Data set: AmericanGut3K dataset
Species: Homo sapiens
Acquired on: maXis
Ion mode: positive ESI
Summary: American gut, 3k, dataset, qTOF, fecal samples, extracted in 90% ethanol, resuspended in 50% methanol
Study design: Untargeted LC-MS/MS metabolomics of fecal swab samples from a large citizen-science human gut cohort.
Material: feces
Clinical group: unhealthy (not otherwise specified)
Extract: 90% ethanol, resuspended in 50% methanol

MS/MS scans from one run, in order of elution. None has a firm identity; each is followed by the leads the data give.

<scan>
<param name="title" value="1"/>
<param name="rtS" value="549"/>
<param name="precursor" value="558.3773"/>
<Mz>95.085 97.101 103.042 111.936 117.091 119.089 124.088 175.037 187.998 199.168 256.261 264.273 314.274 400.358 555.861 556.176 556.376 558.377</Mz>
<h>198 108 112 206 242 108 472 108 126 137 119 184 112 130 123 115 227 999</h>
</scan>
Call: Ion formula probably C31H53NNaO6+.

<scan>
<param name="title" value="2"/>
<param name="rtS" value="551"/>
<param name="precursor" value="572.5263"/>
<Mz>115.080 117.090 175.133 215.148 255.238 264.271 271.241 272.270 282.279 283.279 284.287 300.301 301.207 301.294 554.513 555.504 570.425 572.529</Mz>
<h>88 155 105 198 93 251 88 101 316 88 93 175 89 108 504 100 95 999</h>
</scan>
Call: Ion formula probably C34H70NO5+.

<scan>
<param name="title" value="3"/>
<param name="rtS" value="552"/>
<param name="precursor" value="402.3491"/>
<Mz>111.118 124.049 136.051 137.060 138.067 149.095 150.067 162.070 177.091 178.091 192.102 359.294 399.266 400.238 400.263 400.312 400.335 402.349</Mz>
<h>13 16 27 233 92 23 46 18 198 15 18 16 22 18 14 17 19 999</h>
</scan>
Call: Low-mass fragments fit 138.067 C6H8N3O+, 111.118 C8H15+.

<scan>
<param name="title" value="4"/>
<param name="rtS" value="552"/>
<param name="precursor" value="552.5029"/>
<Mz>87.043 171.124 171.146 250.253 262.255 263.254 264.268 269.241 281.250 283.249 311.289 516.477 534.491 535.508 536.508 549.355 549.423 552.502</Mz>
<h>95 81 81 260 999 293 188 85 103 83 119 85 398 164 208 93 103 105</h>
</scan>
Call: Low-mass fragments fit 171.124 C7H15N4O+.

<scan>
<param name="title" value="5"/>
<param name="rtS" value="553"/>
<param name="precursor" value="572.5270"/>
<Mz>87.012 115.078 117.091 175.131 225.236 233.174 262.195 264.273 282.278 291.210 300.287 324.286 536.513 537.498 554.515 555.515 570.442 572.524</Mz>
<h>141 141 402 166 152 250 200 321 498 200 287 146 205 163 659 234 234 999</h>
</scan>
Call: Ion formula probably C34H70NO5+. This scan alone may not settle the call.

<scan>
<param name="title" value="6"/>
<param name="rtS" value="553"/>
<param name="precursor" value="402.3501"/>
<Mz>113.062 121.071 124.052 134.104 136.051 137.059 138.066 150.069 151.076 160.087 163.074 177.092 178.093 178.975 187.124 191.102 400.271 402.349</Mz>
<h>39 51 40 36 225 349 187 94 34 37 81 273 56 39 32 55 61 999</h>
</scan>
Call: Low-mass fragments fit 160.087 C9H10N3+, 151.076 C9H11O2+, 138.066 C6H8N3O+.

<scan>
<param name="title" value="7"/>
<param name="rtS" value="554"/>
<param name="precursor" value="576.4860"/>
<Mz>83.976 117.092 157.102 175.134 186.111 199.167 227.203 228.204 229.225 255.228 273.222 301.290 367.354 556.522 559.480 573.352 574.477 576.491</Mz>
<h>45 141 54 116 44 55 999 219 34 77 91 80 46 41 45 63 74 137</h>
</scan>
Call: Ion formula probably C32H66NO7+. This scan alone may not settle the call.

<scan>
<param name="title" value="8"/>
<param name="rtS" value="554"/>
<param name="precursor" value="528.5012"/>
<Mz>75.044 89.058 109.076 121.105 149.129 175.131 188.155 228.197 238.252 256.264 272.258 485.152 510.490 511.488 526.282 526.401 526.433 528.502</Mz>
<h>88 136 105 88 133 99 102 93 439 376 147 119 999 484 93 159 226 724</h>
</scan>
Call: Composition C32H66NO4+; not identified further. This scan alone may not settle the call.

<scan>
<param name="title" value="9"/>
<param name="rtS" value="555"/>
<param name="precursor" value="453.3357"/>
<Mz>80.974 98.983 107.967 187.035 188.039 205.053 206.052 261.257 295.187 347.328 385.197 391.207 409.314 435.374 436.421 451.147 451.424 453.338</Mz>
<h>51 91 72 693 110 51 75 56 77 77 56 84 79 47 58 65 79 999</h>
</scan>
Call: Composition C30H45O3+; not identified further. This scan alone may not settle the call.

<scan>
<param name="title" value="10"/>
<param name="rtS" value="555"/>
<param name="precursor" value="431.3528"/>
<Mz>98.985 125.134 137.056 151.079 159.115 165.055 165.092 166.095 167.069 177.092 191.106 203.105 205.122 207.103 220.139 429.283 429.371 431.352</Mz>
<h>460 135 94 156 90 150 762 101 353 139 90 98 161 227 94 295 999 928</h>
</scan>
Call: Ion formula probably C28H47O3+. This scan alone may not settle the call.

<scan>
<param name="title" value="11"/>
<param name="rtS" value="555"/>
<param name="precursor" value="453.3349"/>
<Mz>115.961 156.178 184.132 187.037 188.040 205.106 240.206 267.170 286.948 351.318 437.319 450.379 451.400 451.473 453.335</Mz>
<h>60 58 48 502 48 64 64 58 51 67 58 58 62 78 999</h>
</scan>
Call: Ion formula probably C30H45O3+. This scan alone may not settle the call.

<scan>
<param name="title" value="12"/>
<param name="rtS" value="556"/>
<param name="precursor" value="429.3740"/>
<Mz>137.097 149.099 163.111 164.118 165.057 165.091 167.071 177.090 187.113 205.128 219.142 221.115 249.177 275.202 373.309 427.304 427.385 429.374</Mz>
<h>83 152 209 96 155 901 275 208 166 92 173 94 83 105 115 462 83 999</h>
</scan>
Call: Ion formula probably C29H49O2+.

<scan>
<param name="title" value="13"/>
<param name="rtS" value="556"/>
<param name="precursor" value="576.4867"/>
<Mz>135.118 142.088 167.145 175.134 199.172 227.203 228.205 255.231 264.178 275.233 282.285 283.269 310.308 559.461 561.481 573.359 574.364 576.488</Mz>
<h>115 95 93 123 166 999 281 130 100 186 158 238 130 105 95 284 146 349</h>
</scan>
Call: Ion formula probably C32H66NO7+. This scan alone may not settle the call.

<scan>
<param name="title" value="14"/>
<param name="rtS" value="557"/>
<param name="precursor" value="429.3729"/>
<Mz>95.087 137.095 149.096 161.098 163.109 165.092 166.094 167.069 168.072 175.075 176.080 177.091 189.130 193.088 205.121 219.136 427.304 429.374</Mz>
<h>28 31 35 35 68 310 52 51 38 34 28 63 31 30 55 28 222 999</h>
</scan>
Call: Composition C29H49O2+; not identified further.

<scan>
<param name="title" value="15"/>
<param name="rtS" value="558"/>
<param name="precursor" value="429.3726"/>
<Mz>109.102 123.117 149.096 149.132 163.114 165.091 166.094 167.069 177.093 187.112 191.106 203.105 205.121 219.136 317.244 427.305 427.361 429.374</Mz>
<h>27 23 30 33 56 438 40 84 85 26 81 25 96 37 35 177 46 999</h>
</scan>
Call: Composition C29H49O2+; not identified further. This scan alone may not settle the call.
